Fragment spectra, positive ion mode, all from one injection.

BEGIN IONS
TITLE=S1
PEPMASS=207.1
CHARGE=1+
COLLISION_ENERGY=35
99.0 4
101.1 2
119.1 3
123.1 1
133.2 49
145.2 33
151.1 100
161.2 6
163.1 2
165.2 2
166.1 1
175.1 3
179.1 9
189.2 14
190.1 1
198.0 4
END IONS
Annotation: Ion formula probably C11H15N2O2+. This ion alone may not settle the call. RT = 14.3 min

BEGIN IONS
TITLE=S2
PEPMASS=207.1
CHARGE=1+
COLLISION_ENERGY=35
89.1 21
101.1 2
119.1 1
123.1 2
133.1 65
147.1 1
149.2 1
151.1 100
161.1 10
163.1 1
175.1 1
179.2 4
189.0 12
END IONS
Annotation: Ion formula probably C11H15N2O2+. This ion alone may not settle the call. RT = 14.1 min

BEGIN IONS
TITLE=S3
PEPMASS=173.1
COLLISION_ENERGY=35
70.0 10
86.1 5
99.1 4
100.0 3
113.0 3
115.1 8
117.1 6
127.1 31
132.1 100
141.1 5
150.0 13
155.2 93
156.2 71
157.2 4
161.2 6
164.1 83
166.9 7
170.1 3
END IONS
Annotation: Ion formula probably C8H17N2O2+. This ion alone may not settle the call. RT = 12.5 min

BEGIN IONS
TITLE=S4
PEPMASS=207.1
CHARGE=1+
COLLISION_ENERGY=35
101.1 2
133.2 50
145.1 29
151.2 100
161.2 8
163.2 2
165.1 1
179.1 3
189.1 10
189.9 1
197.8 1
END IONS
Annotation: Ion formula probably C11H15N2O2+. This ion alone may not settle the call. RT = 14.2 min

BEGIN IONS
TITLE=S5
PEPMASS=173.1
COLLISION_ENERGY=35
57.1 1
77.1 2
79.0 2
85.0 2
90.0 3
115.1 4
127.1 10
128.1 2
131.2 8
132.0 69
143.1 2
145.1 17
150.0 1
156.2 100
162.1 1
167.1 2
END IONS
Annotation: Ion formula probably C8H17N2O2+. This ion alone may not settle the call. RT = 12.5 min

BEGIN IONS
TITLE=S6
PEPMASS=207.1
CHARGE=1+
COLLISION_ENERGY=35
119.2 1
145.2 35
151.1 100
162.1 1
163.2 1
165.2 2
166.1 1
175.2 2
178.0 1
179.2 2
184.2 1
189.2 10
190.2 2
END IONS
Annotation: Ion formula probably C11H15N2O2+. This ion alone may not settle the call. RT = 14.2 min

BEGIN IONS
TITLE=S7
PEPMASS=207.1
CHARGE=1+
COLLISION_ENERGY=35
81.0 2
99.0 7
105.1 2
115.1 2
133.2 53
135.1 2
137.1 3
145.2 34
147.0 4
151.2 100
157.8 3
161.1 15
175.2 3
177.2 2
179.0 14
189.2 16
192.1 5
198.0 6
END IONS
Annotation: Ion formula probably C11H15N2O2+. This ion alone may not settle the call. RT = 14.4 min

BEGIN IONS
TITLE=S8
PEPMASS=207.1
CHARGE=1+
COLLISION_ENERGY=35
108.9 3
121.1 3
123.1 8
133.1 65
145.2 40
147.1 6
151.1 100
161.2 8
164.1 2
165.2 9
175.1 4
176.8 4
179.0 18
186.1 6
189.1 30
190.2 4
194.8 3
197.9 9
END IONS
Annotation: Ion formula probably C11H15N2O2+. This ion alone may not settle the call. RT = 14.4 min

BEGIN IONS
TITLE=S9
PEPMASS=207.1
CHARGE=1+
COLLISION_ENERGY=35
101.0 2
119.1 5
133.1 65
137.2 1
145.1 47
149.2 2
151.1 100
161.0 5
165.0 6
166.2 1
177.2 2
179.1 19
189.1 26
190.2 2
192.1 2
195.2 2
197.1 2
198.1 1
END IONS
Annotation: Ion formula probably C11H15N2O2+. This ion alone may not settle the call. RT = 14.3 min

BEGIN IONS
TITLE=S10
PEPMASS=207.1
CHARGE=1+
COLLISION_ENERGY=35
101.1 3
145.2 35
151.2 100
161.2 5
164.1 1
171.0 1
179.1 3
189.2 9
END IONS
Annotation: Ion formula C11H15N2O2+; adduct and structure open. This ion alone may not settle the call. RT = 14.2 min

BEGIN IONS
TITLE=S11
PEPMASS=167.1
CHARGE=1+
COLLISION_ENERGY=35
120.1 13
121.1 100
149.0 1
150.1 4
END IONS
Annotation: Ion formula probably C9H12NO2+. What was isolated is the M+1 isotope of that ion. RT = 14.3 min

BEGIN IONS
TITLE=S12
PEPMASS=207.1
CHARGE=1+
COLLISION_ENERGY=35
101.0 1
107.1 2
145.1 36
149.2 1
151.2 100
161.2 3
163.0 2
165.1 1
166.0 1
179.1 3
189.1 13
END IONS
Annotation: Ion formula probably C11H15N2O2+. This ion alone may not settle the call. RT = 14.3 min

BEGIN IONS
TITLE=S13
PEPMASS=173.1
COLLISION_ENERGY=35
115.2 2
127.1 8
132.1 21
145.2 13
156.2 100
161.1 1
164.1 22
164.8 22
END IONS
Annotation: Ion formula probably C8H17N2O2+. This ion alone may not settle the call. RT = 12.5 min

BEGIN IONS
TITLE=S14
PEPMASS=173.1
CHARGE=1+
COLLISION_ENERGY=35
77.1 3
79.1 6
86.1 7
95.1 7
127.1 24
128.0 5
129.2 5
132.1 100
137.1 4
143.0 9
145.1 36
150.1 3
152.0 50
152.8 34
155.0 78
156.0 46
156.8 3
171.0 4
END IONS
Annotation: Ion formula probably C8H17N2O2+. This ion alone may not settle the call. RT = 12.6 min

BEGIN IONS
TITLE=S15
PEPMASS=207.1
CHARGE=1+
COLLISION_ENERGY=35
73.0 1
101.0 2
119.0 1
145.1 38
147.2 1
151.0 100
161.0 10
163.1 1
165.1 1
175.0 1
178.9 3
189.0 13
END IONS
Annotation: Ion formula C11H15N2O2+; adduct and structure open. This ion alone may not settle the call. RT = 14.2 min

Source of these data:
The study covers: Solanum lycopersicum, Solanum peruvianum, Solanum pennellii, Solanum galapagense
MS platform: LTQ-FT (Thermo Fisher Scientific)
Run details: tissue: fruit; cultivar: LA1589; organism: Solanum pimpinellifolium
Project: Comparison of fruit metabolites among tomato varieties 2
